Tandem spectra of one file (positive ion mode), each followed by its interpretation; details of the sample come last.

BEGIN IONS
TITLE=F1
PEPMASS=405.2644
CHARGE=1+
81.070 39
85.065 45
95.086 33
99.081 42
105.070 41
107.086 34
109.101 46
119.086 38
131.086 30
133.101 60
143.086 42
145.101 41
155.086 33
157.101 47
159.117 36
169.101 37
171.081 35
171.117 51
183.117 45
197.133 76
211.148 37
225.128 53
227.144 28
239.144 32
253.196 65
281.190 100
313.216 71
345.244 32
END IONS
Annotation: Ion formula C24H37O5+; adduct and structure open. Confidence 0.99. Eluted at 638 s.
Peak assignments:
m/z 345.244 C22H33O3+
m/z 313.216 C21H29O2+
m/z 253.196 C19H25+
m/z 227.144 C16H19O+
m/z 211.148 C16H19+
m/z 197.133 C15H17+
m/z 183.117 C14H15+
m/z 171.117 C13H15+
m/z 171.081 C12H11O+
m/z 169.101 C13H13+
m/z 159.117 C12H15+
m/z 157.101 C12H13+
m/z 155.086 C12H11+
m/z 145.101 C11H13+
m/z 143.086 C11H11+
m/z 133.101 C10H13+
m/z 131.086 C10H11+
m/z 119.086 C9H11+
m/z 109.101 C8H13+
m/z 107.086 C8H11+
m/z 105.070 C8H9+
m/z 99.081 C6H11O+
m/z 95.086 C7H11+
m/z 85.065 C5H9O+
m/z 81.070 C6H9+

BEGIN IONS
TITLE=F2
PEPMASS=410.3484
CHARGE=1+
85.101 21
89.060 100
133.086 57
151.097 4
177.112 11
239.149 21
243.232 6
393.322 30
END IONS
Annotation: Tentatively 2-[2-[2-[2-(2-undecoxyethoxy)ethoxy]ethoxy]ethoxy]ethanol, CCCCCCCCCCCOCCOCCOCCOCCOCCO or a related isomer (C21H44O6, [M+NH4]+). Class: Organooxygen compounds. Confidence 0.66. Eluted at 638 s.
Chance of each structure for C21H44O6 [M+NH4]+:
2-[2-[2-[2-(2-undecoxyethoxy)ethoxy]ethoxy]ethoxy]ethanol, CCCCCCCCCCCOCCOCCOCCOCCOCCO: 0.66
CC(C)CCCCCCCCOCCOCCOCCOCCOCCO: 0.05
none of these: 0.29
Peak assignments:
m/z 393.322 C21H45O6+
m/z 239.149 C10H23O6+
m/z 151.097 C6H15O4+
m/z 85.101 C6H13+

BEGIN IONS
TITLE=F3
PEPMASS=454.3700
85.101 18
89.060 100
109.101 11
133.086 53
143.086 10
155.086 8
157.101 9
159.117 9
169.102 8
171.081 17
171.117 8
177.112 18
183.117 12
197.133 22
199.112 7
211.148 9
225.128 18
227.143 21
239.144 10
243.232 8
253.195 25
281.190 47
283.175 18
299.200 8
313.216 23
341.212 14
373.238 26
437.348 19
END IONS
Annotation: Low-mass fragments fit 171.117 C13H15+, 169.102 C13H13+, 159.117 C12H15+, 157.101 C12H13+, 155.086 C12H11+, 143.086 C11H11+, 133.086 C6H13O3+, 109.101 C8H13+, 89.060 C4H9O2+, 85.101 C6H13+. Eluted at 638 s.

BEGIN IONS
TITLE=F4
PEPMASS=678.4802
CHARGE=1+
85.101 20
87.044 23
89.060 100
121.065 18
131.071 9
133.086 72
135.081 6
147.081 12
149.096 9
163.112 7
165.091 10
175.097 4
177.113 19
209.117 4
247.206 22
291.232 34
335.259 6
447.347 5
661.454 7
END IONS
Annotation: Tentatively CCCCCCCCCc1ccc(OCCOCCOCCOCCOCCOCCOCCOCCOCCOCCO)cc1 or a related isomer (C35H64O11, [M+NH4]+). Class: Phenol ethers. Confidence 0.52. Eluted at 638 s.
Chance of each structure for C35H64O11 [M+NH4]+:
CCCCCCCCCc1ccc(OCCOCCOCCOCCOCCOCCOCCOCCOCCOCCO)cc1: 0.18
CCCCCCC(C)(C)c1ccc(OCCOCCOCCOCCOCCOCCOCCOCCOCCOCCO)cc1: 0.14
CC(C)CC(C)CC(C)c1ccc(OCCOCCOCCOCCOCCOCCOCCOCCOCCOCCO)cc1: 0.06
none of these: 0.62
Peak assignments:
m/z 661.454 C35H65O11+
m/z 335.259 C21H35O3+
m/z 291.232 C19H31O2+
m/z 247.206 C17H27O+
m/z 209.117 C12H17O3+
m/z 177.113 C8H17O4+
m/z 175.097 C8H15O4+
m/z 165.091 C10H13O2+
m/z 163.112 C11H15O+
m/z 149.096 C10H13O+
m/z 147.081 C10H11O+
m/z 135.081 C9H11O+
m/z 133.086 C6H13O3+
m/z 131.071 C6H11O3+
m/z 121.065 C8H9O+
m/z 89.060 C4H9O2+
m/z 87.044 C4H7O2+
m/z 85.101 C6H13+

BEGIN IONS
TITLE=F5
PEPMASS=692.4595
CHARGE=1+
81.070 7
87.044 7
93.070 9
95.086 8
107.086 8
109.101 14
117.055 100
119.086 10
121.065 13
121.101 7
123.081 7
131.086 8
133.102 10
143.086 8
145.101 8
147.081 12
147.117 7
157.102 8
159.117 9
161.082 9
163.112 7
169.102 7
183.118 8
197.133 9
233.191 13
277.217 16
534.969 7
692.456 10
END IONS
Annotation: Tentatively CCCCCCCCc1ccc(OCCOCCOCCOCCOCCOCCOCCOCCOCCOCC(=O)OC)cc1 or a related isomer (C35H62O12, [M+NH4]+). Confidence 0.51. Eluted at 639 s.
Chance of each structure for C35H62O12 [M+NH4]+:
CCCCCCCCc1ccc(OCCOCCOCCOCCOCCOCCOCCOCCOCCOCC(=O)OC)cc1: 0.14
CCCCCCCCc1ccc(OCCOCCOCCOCCOCCOCCOCCOCCOCCOCCC(=O)O)cc1: 0.05
none of these: 0.81
Peak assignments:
m/z 692.456 C35H66NO12+ precursor
m/z 277.217 C18H29O2+
m/z 233.191 C16H25O+
m/z 197.133 C15H17+
m/z 183.118 C14H15+
m/z 169.102 C13H13+
m/z 163.112 C11H15O+
m/z 161.082 C7H13O4+
m/z 159.117 C12H15+
m/z 157.102 C12H13+
m/z 147.117 C11H15+
m/z 147.081 C10H11O+
m/z 145.101 C11H13+
m/z 143.086 C11H11+
m/z 133.102 C10H13+
m/z 131.086 C10H11+
m/z 123.081 C8H11O+
m/z 121.101 C9H13+
m/z 121.065 C8H9O+
m/z 119.086 C9H11+
m/z 117.055 C5H9O3+
m/z 109.101 C8H13+
m/z 107.086 C8H11+
m/z 95.086 C7H11+
m/z 93.070 C7H9+
m/z 87.044 C4H7O2+
m/z 81.070 C6H9+

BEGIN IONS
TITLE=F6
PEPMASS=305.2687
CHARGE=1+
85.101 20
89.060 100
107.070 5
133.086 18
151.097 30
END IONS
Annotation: [M+H]+ of C17H36O4; probably 2-[2-(2-undecoxyethoxy)ethoxy]ethanol, CCCCCCCCCCCOCCOCCOCCO or a near isomer. Class: Organooxygen compounds. Confidence 0.71. Eluted at 639 s.
Chance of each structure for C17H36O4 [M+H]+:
2-[2-(2-undecoxyethoxy)ethoxy]ethanol, CCCCCCCCCCCOCCOCCOCCO: 0.71
2-[2-[2-(8-methyldecoxy)ethoxy]ethoxy]ethanol, CCC(C)CCCCCCCOCCOCCOCCO: 0.03
none of these: 0.26
Peak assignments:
m/z 151.097 C6H15O4+
m/z 107.070 C4H11O3+
m/z 85.101 C6H13+

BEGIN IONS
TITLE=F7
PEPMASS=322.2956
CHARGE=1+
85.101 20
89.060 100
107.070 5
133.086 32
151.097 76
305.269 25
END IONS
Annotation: Tentatively 2-[2-(2-undecoxyethoxy)ethoxy]ethanol, CCCCCCCCCCCOCCOCCOCCO or a related isomer (C17H36O4, [M+NH4]+). Class: Organooxygen compounds. Confidence 0.69. Eluted at 639 s.
Chance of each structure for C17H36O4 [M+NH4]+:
2-[2-(2-undecoxyethoxy)ethoxy]ethanol, CCCCCCCCCCCOCCOCCOCCO: 0.69
2-[2-[2-(9-methyldecoxy)ethoxy]ethoxy]ethanol, CC(C)CCCCCCCCOCCOCCOCCO: 0.07
none of these: 0.24
Peak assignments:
m/z 305.269 C17H37O4+
m/z 151.097 C6H15O4+
m/z 107.070 C4H11O3+
m/z 85.101 C6H13+

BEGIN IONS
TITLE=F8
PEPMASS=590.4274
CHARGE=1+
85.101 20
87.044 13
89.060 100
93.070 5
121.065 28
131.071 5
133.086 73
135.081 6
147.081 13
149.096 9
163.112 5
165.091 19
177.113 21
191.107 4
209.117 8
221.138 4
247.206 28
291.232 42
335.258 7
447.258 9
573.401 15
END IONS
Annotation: Tentatively CCCCCCCCCc1ccc(OCCOCCOCCOCCOCCOCCOCCOCCO)cc1 or a related isomer (C31H56O9, [M+NH4]+). Class: Phenol ethers. Confidence 0.52. Eluted at 640 s.
Chance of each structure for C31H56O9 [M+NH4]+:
CCCCCCCCCc1ccc(OCCOCCOCCOCCOCCOCCOCCOCCO)cc1: 0.30
CCCCCCC(C)(C)c1ccc(OCCOCCOCCOCCOCCOCCOCCOCCO)cc1: 0.20
none of these: 0.50
Peak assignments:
m/z 573.401 C31H57O9+
m/z 447.258 C22H39O9+
m/z 291.232 C19H31O2+
m/z 247.206 C17H27O+
m/z 209.117 C12H17O3+
m/z 191.107 C12H15O2+
m/z 165.091 C10H13O2+
m/z 163.112 C11H15O+
m/z 149.096 C10H13O+
m/z 147.081 C10H11O+
m/z 135.081 C9H11O+
m/z 131.071 C6H11O3+
m/z 121.065 C8H9O+
m/z 93.070 C7H9+
m/z 87.044 C4H7O2+
m/z 85.101 C6H13+

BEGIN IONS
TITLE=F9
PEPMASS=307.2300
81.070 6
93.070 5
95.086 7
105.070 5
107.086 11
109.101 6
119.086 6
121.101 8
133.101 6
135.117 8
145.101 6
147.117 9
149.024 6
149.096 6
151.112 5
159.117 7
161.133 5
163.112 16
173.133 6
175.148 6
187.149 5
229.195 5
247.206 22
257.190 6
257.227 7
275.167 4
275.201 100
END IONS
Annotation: Low-mass fragments fit 107.086 C8H11+, 95.086 C7H11+, 81.070 C6H9+. Eluted at 640 s.

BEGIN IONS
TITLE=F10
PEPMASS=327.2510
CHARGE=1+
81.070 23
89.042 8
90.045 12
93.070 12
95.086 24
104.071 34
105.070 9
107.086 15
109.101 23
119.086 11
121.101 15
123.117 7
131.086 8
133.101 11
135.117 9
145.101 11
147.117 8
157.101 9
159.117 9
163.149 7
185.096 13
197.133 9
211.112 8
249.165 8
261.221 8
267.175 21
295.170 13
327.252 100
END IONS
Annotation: Ion formula C17H36NaO4+; adduct and structure open. Another ion of the same compound would help confirm this. Eluted at 641 s.

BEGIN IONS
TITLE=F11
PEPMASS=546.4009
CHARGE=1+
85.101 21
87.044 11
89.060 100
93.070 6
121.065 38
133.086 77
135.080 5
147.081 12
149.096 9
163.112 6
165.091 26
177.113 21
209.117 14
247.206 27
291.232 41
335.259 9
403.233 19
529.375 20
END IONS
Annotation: Tentatively CCCCCCCCCc1ccc(OCCOCCOCCOCCOCCOCCOCCO)cc1 or a related isomer (C29H52O8, [M+NH4]+). Class: Benzene and substituted derivatives. Confidence 0.52. Eluted at 641 s.
Chance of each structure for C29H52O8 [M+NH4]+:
CCCCCCCCCc1ccc(OCCOCCOCCOCCOCCOCCOCCO)cc1: 0.22
CCCCCCC(C)(C)c1ccc(OCCOCCOCCOCCOCCOCCOCCO)cc1: 0.18
none of these: 0.60
Peak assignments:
m/z 529.375 C29H53O8+
m/z 403.233 C20H35O8+
m/z 291.232 C19H31O2+
m/z 247.206 C17H27O+
m/z 209.117 C12H17O3+
m/z 165.091 C10H13O2+
m/z 163.112 C11H15O+
m/z 149.096 C10H13O+
m/z 147.081 C10H11O+
m/z 135.080 C9H11O+
m/z 121.065 C8H9O+
m/z 93.070 C7H9+
m/z 87.044 C4H7O2+
m/z 85.101 C6H13+

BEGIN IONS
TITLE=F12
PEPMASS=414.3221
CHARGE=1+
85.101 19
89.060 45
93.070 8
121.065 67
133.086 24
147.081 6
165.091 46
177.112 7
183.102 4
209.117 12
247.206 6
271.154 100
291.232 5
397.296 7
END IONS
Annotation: Ion C23H44NO5+, likely [M+NH4]+ of C23H40O5; structure open. Confidence 1.00. Eluted at 642 s.
Chance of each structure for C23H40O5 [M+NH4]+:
CCCCCCC(C)(C)c1ccc(OCCOCCOCCOCCO)cc1: 0.30
none of these: 0.70
Peak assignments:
m/z 397.296 C23H41O5+
m/z 271.154 C14H23O5+
m/z 209.117 C12H17O3+
m/z 183.102 C10H15O3+
m/z 165.091 C10H13O2+
m/z 147.081 C10H11O+
m/z 121.065 C8H9O+
m/z 93.070 C7H9+
m/z 85.101 C6H13+

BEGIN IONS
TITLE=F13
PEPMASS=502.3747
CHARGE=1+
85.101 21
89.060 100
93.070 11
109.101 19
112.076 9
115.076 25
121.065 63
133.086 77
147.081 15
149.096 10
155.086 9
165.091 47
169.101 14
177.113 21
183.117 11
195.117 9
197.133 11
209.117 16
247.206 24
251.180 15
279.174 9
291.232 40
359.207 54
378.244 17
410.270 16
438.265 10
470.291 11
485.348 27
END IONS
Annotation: Tentatively CCCCCCCCCc1ccc(OCCOCCOCCOCCOCCOCCO)cc1 or a related isomer (C27H48O7, [M+NH4]+). Class: Benzene and substituted derivatives. Confidence 0.51. Eluted at 643 s.
Chance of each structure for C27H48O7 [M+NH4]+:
CCCCCCC(C)(C)c1ccc(OCCOCCOCCOCCOCCOCCO)cc1: 0.21
CCCCCCCCCc1ccc(OCCOCCOCCOCCOCCOCCO)cc1: 0.14
none of these: 0.65
Peak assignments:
m/z 485.348 C27H49O7+
m/z 359.207 C18H31O7+
m/z 251.180 C19H23+
m/z 247.206 C17H27O+
m/z 209.117 C12H17O3+
m/z 197.133 C15H17+
m/z 195.117 C15H15+
m/z 183.117 C14H15+
m/z 169.101 C13H13+
m/z 165.091 C10H13O2+
m/z 155.086 C12H11+
m/z 149.096 C10H13O+
m/z 147.081 C10H11O+
m/z 121.065 C8H9O+
m/z 115.076 C6H11O2+
m/z 109.101 C8H13+
m/z 93.070 C7H9+
m/z 85.101 C6H13+

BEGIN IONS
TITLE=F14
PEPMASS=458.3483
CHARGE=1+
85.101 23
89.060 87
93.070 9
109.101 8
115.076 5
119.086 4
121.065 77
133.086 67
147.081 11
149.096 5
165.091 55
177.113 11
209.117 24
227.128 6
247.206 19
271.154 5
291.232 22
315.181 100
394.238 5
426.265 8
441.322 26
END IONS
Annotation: Tentatively CCCCCCCCCc1ccc(OCCOCCOCCOCCOCCO)cc1 or a related isomer (C25H44O6, [M+NH4]+). Class: Benzene and substituted derivatives. Confidence 0.51. Eluted at 643 s.
Chance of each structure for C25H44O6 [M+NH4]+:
CCCCCCC(C)(C)c1ccc(OCCOCCOCCOCCOCCO)cc1: 0.28
CCCCCCCCCc1ccc(OCCOCCOCCOCCOCCO)cc1: 0.14
none of these: 0.58
Peak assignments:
m/z 441.322 C25H45O6+
m/z 315.181 C16H27O6+
m/z 271.154 C14H23O5+
m/z 247.206 C17H27O+
m/z 227.128 C12H19O4+
m/z 209.117 C12H17O3+
m/z 165.091 C10H13O2+
m/z 149.096 C10H13O+
m/z 147.081 C10H11O+
m/z 121.065 C8H9O+
m/z 119.086 C9H11+
m/z 115.076 C6H11O2+
m/z 109.101 C8H13+
m/z 93.070 C7H9+
m/z 85.101 C6H13+

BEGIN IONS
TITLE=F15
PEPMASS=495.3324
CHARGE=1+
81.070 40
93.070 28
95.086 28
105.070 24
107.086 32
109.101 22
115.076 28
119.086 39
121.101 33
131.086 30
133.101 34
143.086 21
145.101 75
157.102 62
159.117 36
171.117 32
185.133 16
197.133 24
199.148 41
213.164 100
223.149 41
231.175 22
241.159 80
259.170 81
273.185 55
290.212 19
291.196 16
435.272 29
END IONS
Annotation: Ion C28H47O7+, likely [M+H]+ of C28H46O7; structure open. Confidence 0.88. Eluted at 645 s.
Peak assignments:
m/z 291.196 C18H27O3+
m/z 273.185 C18H25O2+
m/z 259.170 C17H23O2+
m/z 241.159 C17H21O+
m/z 231.175 C16H23O+
m/z 223.149 C17H19+
m/z 213.164 C16H21+
m/z 199.148 C15H19+
m/z 197.133 C15H17+
m/z 185.133 C14H17+
m/z 171.117 C13H15+
m/z 159.117 C12H15+
m/z 157.102 C12H13+
m/z 145.101 C11H13+
m/z 143.086 C11H11+
m/z 133.101 C10H13+
m/z 131.086 C10H11+
m/z 121.101 C9H13+
m/z 119.086 C9H11+
m/z 115.076 C6H11O2+
m/z 109.101 C8H13+
m/z 107.086 C8H11+
m/z 105.070 C8H9+
m/z 95.086 C7H11+
m/z 93.070 C7H9+
m/z 81.070 C6H9+

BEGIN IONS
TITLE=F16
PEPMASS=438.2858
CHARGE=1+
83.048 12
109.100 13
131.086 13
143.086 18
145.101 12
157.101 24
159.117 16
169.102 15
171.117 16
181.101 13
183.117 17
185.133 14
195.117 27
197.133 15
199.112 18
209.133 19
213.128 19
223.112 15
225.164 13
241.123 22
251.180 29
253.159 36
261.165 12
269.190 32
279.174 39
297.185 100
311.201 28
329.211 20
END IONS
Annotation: Ion C24H40NO6+, likely [M+NH4]+ of C24H36O6; structure open. Class: Prenol lipids. Confidence 1.00. Eluted at 646 s.
Peak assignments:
m/z 329.211 C21H29O3+
m/z 311.201 C21H27O2+
m/z 225.164 C17H21+
m/z 223.112 C16H15O+
m/z 213.128 C15H17O+
m/z 209.133 C16H17+
m/z 199.112 C14H15O+
m/z 197.133 C15H17+
m/z 195.117 C15H15+
m/z 185.133 C14H17+
m/z 183.117 C14H15+
m/z 181.101 C14H13+
m/z 171.117 C13H15+
m/z 169.102 C13H13+
m/z 159.117 C12H15+
m/z 157.101 C12H13+
m/z 145.101 C11H13+
m/z 143.086 C11H11+
m/z 131.086 C10H11+

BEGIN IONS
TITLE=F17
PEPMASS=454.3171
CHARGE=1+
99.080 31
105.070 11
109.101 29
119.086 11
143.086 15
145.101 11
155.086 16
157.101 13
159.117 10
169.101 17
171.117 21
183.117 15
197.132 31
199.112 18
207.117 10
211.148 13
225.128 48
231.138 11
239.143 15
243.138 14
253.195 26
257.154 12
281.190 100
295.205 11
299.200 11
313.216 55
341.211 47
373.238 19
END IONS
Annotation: Ion C25H44NO6+, likely [M+NH4]+ of C25H40O6; structure open. Confidence 0.98. Eluted at 647 s.
Chance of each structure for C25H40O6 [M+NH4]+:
COC1CC2(OC)OC(OC)C3C(OC(C)=O)CC(C(C)=CCC=C(C)C)C3C2C1C: 0.12
none of these: 0.88
Peak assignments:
m/z 373.238 C23H33O4+
m/z 341.211 C22H29O3+
m/z 243.138 C16H19O2+
m/z 239.143 C17H19O+
m/z 231.138 C15H19O2+
m/z 225.128 C16H17O+
m/z 211.148 C16H19+
m/z 207.117 C16H15+
m/z 199.112 C14H15O+
m/z 197.132 C15H17+
m/z 183.117 C14H15+
m/z 171.117 C13H15+
m/z 169.101 C13H13+
m/z 159.117 C12H15+
m/z 157.101 C12H13+
m/z 155.086 C12H11+
m/z 145.101 C11H13+
m/z 143.086 C11H11+
m/z 119.086 C9H11+
m/z 109.101 C8H13+
m/z 105.070 C8H9+
m/z 99.080 C6H11O+

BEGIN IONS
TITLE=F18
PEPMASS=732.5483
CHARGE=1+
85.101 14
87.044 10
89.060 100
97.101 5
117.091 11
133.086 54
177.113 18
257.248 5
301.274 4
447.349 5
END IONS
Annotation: Tentatively CCCCCCCCCCCCOCCOCCOCCOCCOCCOCCOCCOCCOCCOCCOCCOCCO or a related isomer (C36H74O13, [M+NH4]+). Class: Organooxygen compounds. Confidence 0.54. Eluted at 647 s.
Chance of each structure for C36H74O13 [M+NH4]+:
CCCCCCCCCCCCOCCOCCOCCOCCOCCOCCOCCOCCOCCOCCOCCOCCO: 0.54
none of these: 0.46
Peak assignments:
m/z 301.274 C18H37O3+
m/z 257.248 C16H33O2+
m/z 177.113 C8H17O4+
m/z 133.086 C6H13O3+
m/z 117.091 C6H13O2+
m/z 97.101 C7H13+
m/z 89.060 C4H9O2+
m/z 87.044 C4H7O2+
m/z 85.101 C6H13+

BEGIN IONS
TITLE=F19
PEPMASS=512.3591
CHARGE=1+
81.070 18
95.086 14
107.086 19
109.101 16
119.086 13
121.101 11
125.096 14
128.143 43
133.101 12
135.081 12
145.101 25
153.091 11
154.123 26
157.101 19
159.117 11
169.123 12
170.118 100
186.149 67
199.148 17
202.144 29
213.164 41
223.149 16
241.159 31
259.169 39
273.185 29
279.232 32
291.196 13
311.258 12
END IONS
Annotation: Ion formula probably C28H50NO7+. Confidence 0.84. Eluted at 648 s.
Peak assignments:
m/z 311.258 C19H35O3+
m/z 291.196 C18H27O3+
m/z 279.232 C18H31O2+
m/z 273.185 C18H25O2+
m/z 259.169 C17H23O2+
m/z 241.159 C17H21O+
m/z 223.149 C17H19+
m/z 213.164 C16H21+
m/z 202.144 C10H20NO3+
m/z 199.148 C15H19+
m/z 186.149 C10H20NO2+
m/z 170.118 C9H16NO2+
m/z 169.123 C10H17O2+
m/z 159.117 C12H15+
m/z 157.101 C12H13+
m/z 154.123 C9H16NO+
m/z 153.091 C9H13O2+
m/z 145.101 C11H13+
m/z 135.081 C9H11O+
m/z 133.101 C10H13+
m/z 128.143 C8H18N+
m/z 125.096 C8H13O+
m/z 121.101 C9H13+
m/z 119.086 C9H11+
m/z 109.101 C8H13+
m/z 107.086 C8H11+
m/z 95.086 C7H11+
m/z 81.070 C6H9+

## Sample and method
Source given for the study: environmental samples
Mass spectrometer: Q Exactive
This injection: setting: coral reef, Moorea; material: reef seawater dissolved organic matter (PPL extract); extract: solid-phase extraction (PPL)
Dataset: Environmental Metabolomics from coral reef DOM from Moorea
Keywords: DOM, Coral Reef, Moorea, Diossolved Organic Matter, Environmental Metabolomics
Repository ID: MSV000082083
